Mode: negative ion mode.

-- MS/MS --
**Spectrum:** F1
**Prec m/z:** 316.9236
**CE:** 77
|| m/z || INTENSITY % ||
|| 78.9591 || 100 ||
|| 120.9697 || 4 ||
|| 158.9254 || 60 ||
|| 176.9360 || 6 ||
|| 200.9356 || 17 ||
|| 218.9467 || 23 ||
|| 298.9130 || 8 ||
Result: Likely inorganic or metal-containing ion. (p = 0.80). Elutes at 507 s.

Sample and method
Source: Mus musculus
Acquired on: Thermo orbitrap exploris 240
Sample: treatment: 13C-labelled BCAA (Leu, Ile, Val) tracer; time: 24 h; material: differentiated brown adipocytes; genotype: control (empty vector); chromatography: HILIC; ACQUITY UPLC BEH Amide (100 × 2.1mm, 1.7um); Cell
Data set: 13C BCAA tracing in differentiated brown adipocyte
